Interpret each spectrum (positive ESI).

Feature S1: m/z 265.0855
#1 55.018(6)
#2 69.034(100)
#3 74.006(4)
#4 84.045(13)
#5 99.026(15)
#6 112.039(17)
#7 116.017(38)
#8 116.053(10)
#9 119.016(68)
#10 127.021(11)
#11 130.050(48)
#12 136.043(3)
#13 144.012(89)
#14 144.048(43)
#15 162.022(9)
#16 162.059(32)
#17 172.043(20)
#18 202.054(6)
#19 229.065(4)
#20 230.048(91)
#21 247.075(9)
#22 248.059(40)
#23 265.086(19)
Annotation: [M+H]+ of C9H16N2O5S; probably CC(CSCC(N)C(=O)NCC(=O)O)C(=O)O or a near isomer. Likely class: Carboxylic acids and derivatives. (p = 0.77). tR 39 s.
Peak formulas, by exact mass: m/z 55.018 C3H3O+ | m/z 69.034 C4H5O+ | m/z 84.045 C4H6NO+ | m/z 99.026 C5H7S+ | m/z 112.039 C5H6NO2+ | m/z 116.017 C4H6NOS+ | m/z 116.053 C5H10NS+ | m/z 119.016 C4H7O2S+ | m/z 127.021 C6H7OS+ | m/z 130.050 C5H8NO3+ | m/z 144.012 C5H6NO2S+ | m/z 144.048 C6H10NOS+ | m/z 162.022 C5H8NO3S+ | m/z 162.059 C6H12NO2S+ | m/z 172.043 C7H10NO2S+ | m/z 202.054 C8H12NO3S+ | m/z 230.048 C9H12NO4S+ | m/z 247.075 C9H15N2O4S+ | m/z 248.059 C9H14NO5S+ | m/z 265.086 precursor
Structure candidates for C9H16N2O5S [M+H]+, most likely first: CC(CSCC(N)C(=O)NCC(=O)O)C(=O)O 0.77 | not listed 0.23

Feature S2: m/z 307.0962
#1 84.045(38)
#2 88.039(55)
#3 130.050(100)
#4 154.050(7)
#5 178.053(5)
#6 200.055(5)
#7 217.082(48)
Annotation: Tentatively Glutamyl-S-(C3H5)-Cysteine sulfoxide, CC=C[S+]([O-])CC(NC(=O)CCC(N)C(=O)O)C(=O)O (C11H18N2O6S, [M+H]+). Likely class: Carboxylic acids and derivatives. (p = 0.60). tR 40 s.
Peak formulas, by exact mass: m/z 84.045 C4H6NO+ | m/z 88.039 C3H6NO2+ | m/z 130.050 C5H8NO3+ | m/z 154.050 C7H8NO3+ | m/z 178.053 C6H12NO3S+ | m/z 200.055 C8H10NO5+ | m/z 217.082 C8H13N2O5+
Structure candidates for C11H18N2O6S [M+H]+, most likely first: Glutamyl-S-(C3H5)-Cysteine sulfoxide, CC=C[S+]([O-])CC(NC(=O)CCC(N)C(=O)O)C(=O)O 0.60 | not listed 0.40

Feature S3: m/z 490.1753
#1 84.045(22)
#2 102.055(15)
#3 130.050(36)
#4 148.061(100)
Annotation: Reads as magnesium adduct ion (MgC17H30N4O11+). (p = 0.56). tR 41 s.

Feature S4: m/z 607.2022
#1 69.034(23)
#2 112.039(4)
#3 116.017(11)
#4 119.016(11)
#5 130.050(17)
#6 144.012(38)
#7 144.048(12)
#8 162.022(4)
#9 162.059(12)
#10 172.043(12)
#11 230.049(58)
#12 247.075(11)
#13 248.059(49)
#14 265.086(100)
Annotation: Low-mass fragments fit 130.050 C5H8NO3+, 69.034 C4H5O+. tR 42 s.

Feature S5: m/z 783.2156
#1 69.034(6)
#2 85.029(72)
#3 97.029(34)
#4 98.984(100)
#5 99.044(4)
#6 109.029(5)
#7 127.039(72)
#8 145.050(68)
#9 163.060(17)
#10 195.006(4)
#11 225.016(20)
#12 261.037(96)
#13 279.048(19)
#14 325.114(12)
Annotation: Low-mass fragments fit 163.060 C6H11O5+, 145.050 C6H9O4+, 127.039 C6H7O3+, 97.029 C5H5O2+, 85.029 C4H5O2+, 69.034 C4H5O+. tR 44 s.

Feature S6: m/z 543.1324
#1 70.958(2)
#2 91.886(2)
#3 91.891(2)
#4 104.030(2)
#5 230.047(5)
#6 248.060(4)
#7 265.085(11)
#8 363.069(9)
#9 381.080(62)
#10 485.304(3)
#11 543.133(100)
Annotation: Best ion formula, uncertain: C21H28NaO15+. (p = 0.71). tR 45 s.
Peak formulas, by exact mass: m/z 363.069 C15H16NaO9+ | m/z 381.080 C15H18NaO10+ | m/z 543.133 precursor

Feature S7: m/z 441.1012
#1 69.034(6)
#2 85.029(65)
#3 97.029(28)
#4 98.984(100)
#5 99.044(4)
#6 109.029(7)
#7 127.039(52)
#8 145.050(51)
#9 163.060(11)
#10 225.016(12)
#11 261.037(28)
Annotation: C12H26O15P+; most likely C12H25O15P as [M+H]+. No structure assigned. (p = 0.86). tR 45 s.
Peak formulas, by exact mass: m/z 69.034 C4H5O+ | m/z 85.029 C4H5O2+ | m/z 97.029 C5H5O2+ | m/z 98.984 H4O4P+ | m/z 99.044 C5H7O2+ | m/z 109.029 C6H5O2+ | m/z 127.039 C6H7O3+ | m/z 145.050 C6H9O4+ | m/z 163.060 C6H11O5+ | m/z 225.016 C6H10O7P+ | m/z 261.037 C6H14O9P+

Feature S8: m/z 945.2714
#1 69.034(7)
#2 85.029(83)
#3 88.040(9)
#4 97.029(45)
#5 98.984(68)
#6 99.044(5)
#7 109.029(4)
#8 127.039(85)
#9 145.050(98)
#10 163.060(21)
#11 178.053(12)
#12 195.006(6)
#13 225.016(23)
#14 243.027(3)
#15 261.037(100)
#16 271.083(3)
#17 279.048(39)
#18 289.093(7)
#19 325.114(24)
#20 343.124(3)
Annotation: Low-mass fragments fit 163.060 C6H11O5+, 145.050 C6H9O4+, 127.039 C6H7O3+, 97.029 C5H5O2+, 88.040 C3H6NO2+, 85.029 C4H5O2+. tR 46 s.

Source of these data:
Acquired on: Q Exactive
Material: Onions
Method: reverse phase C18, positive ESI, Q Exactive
Extract: methanol-water 1:1
Title: Burger ingredients common human diet
